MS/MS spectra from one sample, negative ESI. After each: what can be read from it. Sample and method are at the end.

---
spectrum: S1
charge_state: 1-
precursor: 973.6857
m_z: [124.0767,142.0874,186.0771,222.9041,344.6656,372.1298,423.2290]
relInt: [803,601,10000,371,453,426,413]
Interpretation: Not annotated. tR 19.7 min. CE 30.

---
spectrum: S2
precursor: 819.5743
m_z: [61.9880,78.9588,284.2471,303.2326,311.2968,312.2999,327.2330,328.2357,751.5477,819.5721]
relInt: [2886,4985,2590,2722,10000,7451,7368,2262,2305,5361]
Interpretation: Tentative composition C47H81NO8P-. What was isolated is the M+1 isotope of that ion. tR 19.8 min. CE 30.

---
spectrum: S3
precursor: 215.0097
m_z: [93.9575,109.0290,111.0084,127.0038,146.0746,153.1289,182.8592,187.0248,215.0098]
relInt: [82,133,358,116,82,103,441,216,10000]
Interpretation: Tentative composition C10H3N2O4-. tR 19.8 min. CE 30.

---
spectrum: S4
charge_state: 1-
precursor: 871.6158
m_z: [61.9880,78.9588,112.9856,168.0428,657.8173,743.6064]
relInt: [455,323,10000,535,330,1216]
ion: [null,null,"C2H2NaO4-",null,null,null]
Interpretation: Tentative composition C45H89N2NaO10P-. This ion alone may not settle the call. (p = 0.83). tR 19.8 min. CE 30.

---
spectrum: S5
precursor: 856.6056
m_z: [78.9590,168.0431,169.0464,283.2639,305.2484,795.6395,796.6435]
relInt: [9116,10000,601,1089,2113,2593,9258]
ion: ["O3P-","C4H11NO4P-",null,"C18H35O2-","C20H33O2-",null,null]
Interpretation: Probably PC 38:3, C46H86NO8P, as [M+HCOO]-. (p = 0.84) The spectrum may be mixed. tR 19.9 min. CE 30.

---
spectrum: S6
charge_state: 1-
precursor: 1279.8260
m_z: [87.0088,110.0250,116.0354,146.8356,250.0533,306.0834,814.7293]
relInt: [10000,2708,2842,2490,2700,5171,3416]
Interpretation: Not annotated. tR 19.9 min. CE 30.

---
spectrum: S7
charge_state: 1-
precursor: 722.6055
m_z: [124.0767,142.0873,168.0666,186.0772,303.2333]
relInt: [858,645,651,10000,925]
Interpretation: Tentative formulas, best first: C42H80N3O6- 0.83. Top candidate: [M+CH3COO]- of C40H77N3O4. Under C42H80N3O6-: peaks explained: 303.2333 C20H31O2-, 186.0772 C8H12NO4-, 168.0666 C8H10NO3-, 142.0873 C7H12NO2-, 124.0767 C7H10NO-. tR 19.9 min. CE 30.

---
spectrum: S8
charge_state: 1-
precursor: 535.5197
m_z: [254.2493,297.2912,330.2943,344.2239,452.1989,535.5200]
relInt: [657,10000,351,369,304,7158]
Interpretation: Tentative formulas, best first: C34H67N2O2- 0.47. tR 19.9 min. CE 30.

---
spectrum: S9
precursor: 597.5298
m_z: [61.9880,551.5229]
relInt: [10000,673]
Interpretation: Tentative composition C36H70NO5-. What was isolated is the M+1 isotope of that ion. (p = 0.90). tR 19.9 min. CE 30.

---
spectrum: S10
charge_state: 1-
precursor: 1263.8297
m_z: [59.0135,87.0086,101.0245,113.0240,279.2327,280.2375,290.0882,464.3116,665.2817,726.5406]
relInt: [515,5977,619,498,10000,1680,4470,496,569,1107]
ion: ["C2H3O2-","C3H3O3-","C4H5O3-","C5H5O3-","C18H31O2-",null,"C11H16NO8-",null,null,null]
Interpretation: Tentatively GM3 d20:1/22:0, CCCCCCCCCCCCCCCC=CC(O)C(COC1OC(CO)C(OC2OC(CO)C(O)C(OC3(C(=O)O)CC(O)C(NC(C)=O)C(C(O)C(O)CO)O3)C2O)C(O)C1O)NC(=O)CCCCCCCCCCCCCCCCCCCCC or a related isomer (C65H120N2O21, [M-H]-). Likely class: Sphingolipids. (p = 0.52). tR 19.9 min. CE 30.
Chance of each structure for C65H120N2O21 [M-H]-: GM3 d20:1/22:0, CCCCCCCCCCCCCCCC=CC(O)C(COC1OC(CO)C(OC2OC(CO)C(O)C(OC3(C(=O)O)CC(O)C(NC(C)=O)C(C(O)C(O)CO)O3)C2O)C(O)C1O)NC(=O)CCCCCCCCCCCCCCCCCCCCC, p=16%; GM3 d18:1/24:0, CCCCCCCCCCCCCC=CC(O)C(COC1OC(CO)C(OC2OC(CO)C(O)C(OC3(C(=O)O)CC(O)C(NC(C)=O)C(C(O)C(O)CO)O3)C2O)C(O)C1O)NC(=O)CCCCCCCCCCCCCCCCCCCCCCC, p=13%; CCCCCCC=CCCCCCCCCCC(=O)NC(COC1OC(CO)C(OC2OC(CO)C(O)C(OC3(C(=O)O)CC(O)C(NC(C)=O)C(C(O)C(O)CO)O3)C2O)C(O)C1O)C(O)CCCCCCCCCCCCCCCCCCCCC, p=4%; other, p=67%

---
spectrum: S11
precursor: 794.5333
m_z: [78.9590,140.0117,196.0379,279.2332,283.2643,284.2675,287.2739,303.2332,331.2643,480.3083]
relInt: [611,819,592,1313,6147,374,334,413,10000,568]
ion: ["O3P-","C2H7NO4P-","C5H11NO5P-","C18H31O2-","C18H35O2-",null,null,"C20H31O2-","C22H35O2-","C23H47NO7P-"]
Interpretation: Tentative composition C44H77NO9P-. This ion alone may not settle the call. (p = 0.64) The spectrum may be mixed. tR 19.9 min. CE 30.

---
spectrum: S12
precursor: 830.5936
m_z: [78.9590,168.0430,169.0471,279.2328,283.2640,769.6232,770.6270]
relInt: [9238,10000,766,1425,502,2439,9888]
ion: ["O3P-","C4H11NO4P-",null,"C18H31O2-","C18H35O2-",null,null]
Interpretation: Ion C45H85NO10P-, likely [M+HCOO]- of C44H84NO8P; structure open. Likely class: Glycerophospholipids. This scan alone may not settle the call. (p = 0.91) The spectrum may be mixed. tR 19.9 min. CE 30.

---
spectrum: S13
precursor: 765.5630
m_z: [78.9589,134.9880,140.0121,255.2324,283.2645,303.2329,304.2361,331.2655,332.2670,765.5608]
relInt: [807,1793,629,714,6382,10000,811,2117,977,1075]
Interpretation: Tentative composition C44H79NO7P-. tR 20.0 min. CE 30.

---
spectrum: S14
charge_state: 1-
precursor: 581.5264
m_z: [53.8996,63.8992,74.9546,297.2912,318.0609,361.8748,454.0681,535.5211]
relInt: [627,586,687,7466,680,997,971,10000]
ion: [null,null,null,"C18H37N2O-",null,null,null,"C34H67N2O2- (CH2O2 lost)"]
Interpretation: Tentative composition C35H69N2O4-. Likely class: Fatty Acyls. (p = 0.87). tR 20.0 min. CE 30.

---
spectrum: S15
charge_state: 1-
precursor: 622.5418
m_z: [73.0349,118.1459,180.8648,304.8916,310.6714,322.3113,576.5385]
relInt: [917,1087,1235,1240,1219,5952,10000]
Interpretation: Composition C38H72NO5-; not identified further. tR 20.0 min. CE 30.

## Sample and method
MS platform: Thermo Q Exactive Orbitrap
Method: negative mode
Run type: pooled QC
Sample metadata: material: Heart; sample source: Heart; chromatography: Reversed phase; Imtakt Cadenza CD-C18 (150 x 2.1mm, 3um); treatment: Control Diet
Project: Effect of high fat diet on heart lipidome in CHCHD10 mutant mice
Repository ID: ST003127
